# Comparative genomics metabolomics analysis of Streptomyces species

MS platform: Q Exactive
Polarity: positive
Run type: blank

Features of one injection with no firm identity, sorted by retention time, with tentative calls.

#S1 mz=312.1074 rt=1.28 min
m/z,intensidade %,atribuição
84.0450,32,C4H6NO+
95.0498,7,C6H7O+
102.0555,8,C4H8NO2+
107.0494,10,C7H7O+
119.0494,29,C8H7O+ (loss of C6H11NO6)
123.0442,48,C7H7O2+ (loss of C7H11NO5)
135.0679,23,C8H9NO+•
136.0758,15,C8H10NO+ (loss of C6H8O6)
140.0681,16,
147.0440,30,C9H7O2+ (loss of C5H11NO5)
148.0603,13,C5H10NO4+ (loss of C9H8O3)
165.0546,36,C9H9O3+ (loss of C5H9NO4)
202.0862,55,C12H12NO2+ (loss of C2H6O5)
220.0970,20,C12H14NO3+ (loss of C2H4O4)
248.0917,88,C13H14NO4+ (loss of CH2O2 + H2O)
266.1022,100,
268.0782,14,
312.1077,48,precursor
Assignment: Likely formula C14H17NO7 ([M+H]+, ion C14H18NO7+). Likely class: Carboxylic acids and derivatives.
Possible structures for C14H17NO7 [M+H]+ (probability): O=C(O)CCC(NC(Cc1ccc(O)cc1)C(=O)O)C(=O)O (15%); none of these (85%)

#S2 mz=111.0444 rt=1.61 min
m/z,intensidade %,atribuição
82.0534,7,
83.0498,82,C5H7O+ (loss of CO)
83.0608,17,
88.0048,22,
93.0340,5,C6H5O+ (loss of H2O)
93.0453,4,
93.0705,5,
97.0101,11,
106.0046,4,
111.0444,100,precursor
Assignment: Best ion formula, uncertain: C6H7O2+.
Possible structures for C6H6O2 [M+H]+ (probability): Catechol, Oc1ccccc1O (15%); Resorcinol, Oc1cccc(O)c1 (5%); methyl (E)-pent-2-en-4-ynoate, C#CC=CC(=O)OC (4%); none of these (76%)

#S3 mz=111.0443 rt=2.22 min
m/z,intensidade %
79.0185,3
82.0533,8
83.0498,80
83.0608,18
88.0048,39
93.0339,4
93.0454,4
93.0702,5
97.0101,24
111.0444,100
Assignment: Best ion formula, uncertain: C6H7O2+.

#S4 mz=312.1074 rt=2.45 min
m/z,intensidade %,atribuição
84.0450,38,C4H6NO+
85.0289,5,C4H5O2+
95.0495,11,C6H7O+
102.0555,8,C4H8NO2+
107.0495,13,C7H7O+
119.0493,32,C8H7O+ (loss of C6H11NO6)
123.0442,59,C7H7O2+ (loss of C7H11NO5)
130.0500,8,C5H8NO3+ (loss of C9H10O4)
135.0680,22,C8H9NO+•
136.0759,14,C8H10NO+ (loss of C6H8O6)
147.0441,25,C9H7O2+ (loss of C5H11NO5)
148.0604,12,C5H10NO4+ (loss of C9H8O3)
165.0547,38,C9H9O3+ (loss of C5H9NO4)
202.0863,61,C12H12NO2+ (loss of C2H6O5)
220.0970,26,C12H14NO3+ (loss of C2H4O4)
248.0917,100,C13H14NO4+ (loss of CH2O2 + H2O)
266.1021,100,
312.1071,50,precursor
Assignment: Likely formula C14H17NO7 ([M+H]+, ion C14H18NO7+).
Possible structures for C14H17NO7 [M+H]+ (probability): O=C(O)CCC(NC(Cc1ccc(O)cc1)C(=O)O)C(=O)O (15%); none of these (85%)

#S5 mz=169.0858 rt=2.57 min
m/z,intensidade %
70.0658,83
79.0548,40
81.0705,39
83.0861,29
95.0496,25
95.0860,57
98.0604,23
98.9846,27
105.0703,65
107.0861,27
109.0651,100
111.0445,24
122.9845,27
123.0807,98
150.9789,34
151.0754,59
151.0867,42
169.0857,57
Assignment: Neutral losses: H2O to 151.0754, CH2O2 to 123.0807, C2H4O2 to 109.0651, CH2O2 + H2O to 105.0703. Low-mass fragments fit 123.0807 C8H11O+, 111.0445 C6H7O2+, 109.0651 C7H9O+, 107.0861 C8H11+, 105.0703 C8H9+, 98.0604 C5H8NO+, 95.0860 C7H11+, 95.0496 C6H7O+, 83.0861 C6H11+, 81.0705 C6H9+, 79.0548 C6H7+.

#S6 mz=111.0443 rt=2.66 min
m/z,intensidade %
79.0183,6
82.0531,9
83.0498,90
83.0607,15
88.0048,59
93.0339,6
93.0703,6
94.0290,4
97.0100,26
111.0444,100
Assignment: Best ion formula, uncertain: C6H7O2+.

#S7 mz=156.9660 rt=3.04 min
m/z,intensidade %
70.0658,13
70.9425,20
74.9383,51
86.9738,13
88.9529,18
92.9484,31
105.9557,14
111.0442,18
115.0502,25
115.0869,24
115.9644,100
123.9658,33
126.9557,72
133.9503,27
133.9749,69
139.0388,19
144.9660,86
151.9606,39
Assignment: Likely inorganic or metal-containing ion.

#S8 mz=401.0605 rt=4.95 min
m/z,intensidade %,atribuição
98.9846,64,H4O4P+
155.0103,100,C3H8O5P+
173.0213,11,C3H10O6P+
211.0361,11,
229.0474,17,C6H14O7P+ (loss of C3H9O6P)
234.9771,7,C3H9O8P2+ (loss of C6H14O5)
247.0574,10,
291.0039,7,C6H13O9P2+ (loss of C3H10O4)
Assignment: [M+H]+ of C9H22O13P2; a weak lead is bis(glycerophospho)glycerol, O=P(O)(OCC(O)CO)OCC(O)COP(=O)(O)OCC(O)CO or something close to it.
Possible structures for C9H22O13P2 [M+H]+ (probability): bis(glycerophospho)glycerol, O=P(O)(OCC(O)CO)OCC(O)COP(=O)(O)OCC(O)CO (37%); O=P(O)(OCC(O)CO)OP(=O)(OCC(O)CO)OCC(O)CO (8%); none of these (55%)

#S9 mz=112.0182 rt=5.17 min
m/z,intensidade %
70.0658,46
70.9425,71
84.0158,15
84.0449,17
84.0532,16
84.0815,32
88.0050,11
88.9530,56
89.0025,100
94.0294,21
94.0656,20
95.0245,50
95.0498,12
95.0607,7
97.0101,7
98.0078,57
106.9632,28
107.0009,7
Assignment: Not annotated.

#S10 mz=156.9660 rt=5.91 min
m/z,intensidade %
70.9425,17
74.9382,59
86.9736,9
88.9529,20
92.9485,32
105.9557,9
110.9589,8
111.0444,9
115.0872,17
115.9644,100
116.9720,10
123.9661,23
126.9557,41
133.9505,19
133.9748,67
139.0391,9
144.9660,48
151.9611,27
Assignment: Likely inorganic or metal-containing ion.

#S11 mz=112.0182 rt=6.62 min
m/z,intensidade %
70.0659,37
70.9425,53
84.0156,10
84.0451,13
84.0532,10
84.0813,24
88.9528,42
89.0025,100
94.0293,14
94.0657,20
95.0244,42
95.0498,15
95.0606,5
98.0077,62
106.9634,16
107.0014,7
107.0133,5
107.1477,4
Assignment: No confident match or formula.

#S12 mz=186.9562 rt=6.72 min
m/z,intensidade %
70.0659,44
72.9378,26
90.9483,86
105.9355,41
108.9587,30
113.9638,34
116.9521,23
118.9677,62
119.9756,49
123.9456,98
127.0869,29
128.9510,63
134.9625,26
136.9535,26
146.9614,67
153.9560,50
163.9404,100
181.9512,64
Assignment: Likely inorganic or metal-containing ion.

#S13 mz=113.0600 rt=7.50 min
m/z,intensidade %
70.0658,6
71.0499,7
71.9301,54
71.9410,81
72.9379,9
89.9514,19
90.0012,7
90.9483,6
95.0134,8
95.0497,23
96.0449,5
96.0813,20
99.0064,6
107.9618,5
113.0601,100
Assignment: Best ion formula, uncertain: C6H9O2+.

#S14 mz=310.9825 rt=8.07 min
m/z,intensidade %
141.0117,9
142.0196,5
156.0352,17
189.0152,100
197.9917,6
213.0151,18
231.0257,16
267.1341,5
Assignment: Neutral losses: SO3 to 231.0257. Ranked ion formulas (unconfirmed): C7H9N2O8P2+ 0.11.

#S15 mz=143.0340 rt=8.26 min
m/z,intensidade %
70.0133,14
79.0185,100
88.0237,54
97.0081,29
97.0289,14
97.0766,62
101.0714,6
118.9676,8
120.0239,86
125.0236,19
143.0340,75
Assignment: Likely formula C6H6O4 ([M+H]+, ion C6H7O4+).

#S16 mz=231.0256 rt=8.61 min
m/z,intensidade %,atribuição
141.0116,12,C5H5N2OS+ (loss of C3H6OS)
142.0197,8,
156.0352,21,C6H8N2OS+•
189.0151,100,C6H9N2OS2+ (loss of C2H2O)
197.9914,9,
207.9710,4,
213.0148,18,
Assignment: Best ion formula, uncertain: C8H11N2O2S2+.

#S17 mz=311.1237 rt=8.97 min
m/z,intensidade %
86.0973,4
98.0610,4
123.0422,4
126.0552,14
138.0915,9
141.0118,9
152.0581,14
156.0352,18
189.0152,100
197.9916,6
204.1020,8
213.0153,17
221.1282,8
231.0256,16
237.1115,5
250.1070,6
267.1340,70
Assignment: Neutral losses: CO2 to 267.1340. Ranked ion formulas (unconfirmed): C14H19N2O6+ 0.55. The first would be C14H18N2O6 as [M+H]+. Under C14H19N2O6+: fragments: 267.1340 C13H19N2O4+, 213.0153 C7H5N2O6+, 204.1020 C12H14NO2+, 189.0152 C5H5N2O6+, 138.0915 C8H12NO+, 126.0552 C6H8NO2+, 98.0610 C5H8NO+, 86.0973 C5H12N+.

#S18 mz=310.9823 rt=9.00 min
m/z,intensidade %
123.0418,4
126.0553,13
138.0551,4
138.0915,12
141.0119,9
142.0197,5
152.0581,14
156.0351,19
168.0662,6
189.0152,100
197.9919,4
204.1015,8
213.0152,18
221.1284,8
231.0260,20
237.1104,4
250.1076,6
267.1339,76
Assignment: Neutral losses: SO3 to 231.0260.

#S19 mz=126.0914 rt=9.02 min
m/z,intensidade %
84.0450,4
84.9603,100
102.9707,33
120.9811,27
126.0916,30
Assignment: The ion is C7H12NO+. This ion alone may not settle the call. Much of the strong signal is not assigned to this ion.

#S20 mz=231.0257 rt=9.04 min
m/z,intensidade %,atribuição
141.0117,15,C5H5N2OS+ (loss of C3H6OS)
142.0196,6,
156.0351,26,C6H8N2OS+•
166.0198,6,
189.0151,100,C6H9N2OS2+ (loss of C2H2O)
197.9917,8,
213.0151,19,C8H9N2OS2+ (loss of H2O)
231.0247,4,precursor
Assignment: Best ion formula, uncertain: C8H11N2O2S2+.

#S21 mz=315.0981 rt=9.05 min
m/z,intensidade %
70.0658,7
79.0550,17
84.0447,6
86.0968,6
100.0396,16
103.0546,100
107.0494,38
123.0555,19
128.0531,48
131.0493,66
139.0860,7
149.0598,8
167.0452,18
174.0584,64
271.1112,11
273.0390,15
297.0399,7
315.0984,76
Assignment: Low-mass fragments fit 167.0452 C7H7N2O3+, 123.0555 C6H7N2O+, 107.0494 C7H7O+, 103.0546 C8H7+, 100.0396 C4H6NO2+, 86.0968 C5H12N+, 84.0447 C4H6NO+, 79.0550 C6H7+, 70.0658 C4H8N+. Ranked ion formulas (unconfirmed): C11H20N2NaO5S+ 0.09.

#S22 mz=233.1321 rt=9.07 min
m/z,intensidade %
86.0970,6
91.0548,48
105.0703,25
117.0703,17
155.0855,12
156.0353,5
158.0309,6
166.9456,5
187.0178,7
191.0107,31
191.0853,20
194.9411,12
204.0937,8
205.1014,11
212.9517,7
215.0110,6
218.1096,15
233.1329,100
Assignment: Neutral losses: C2H4 to 205.1014, C3H6 to 191.0853, C6H6 to 155.0855. Low-mass fragments fit 155.0855 C12H11+, 117.0703 C9H9+, 105.0703 C8H9+, 91.0548 C7H7+, 86.0970 C5H12N+.

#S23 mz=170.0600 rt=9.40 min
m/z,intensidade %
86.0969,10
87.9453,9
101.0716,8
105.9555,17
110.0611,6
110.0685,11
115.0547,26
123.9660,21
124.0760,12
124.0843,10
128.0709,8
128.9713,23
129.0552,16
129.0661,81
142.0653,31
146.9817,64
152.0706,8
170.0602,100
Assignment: The ion is C11H8NO+. A better scan would help confirm this. Much of the strong signal is not assigned to this ion.

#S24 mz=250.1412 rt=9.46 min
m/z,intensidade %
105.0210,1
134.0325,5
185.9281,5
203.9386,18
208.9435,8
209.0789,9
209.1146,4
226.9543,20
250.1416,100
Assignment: Likely inorganic or metal-containing ion.

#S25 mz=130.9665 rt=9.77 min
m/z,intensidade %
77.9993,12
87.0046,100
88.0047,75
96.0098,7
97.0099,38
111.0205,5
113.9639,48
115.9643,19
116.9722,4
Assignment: Likely iron adduct ion: FeC2H5NO2+.
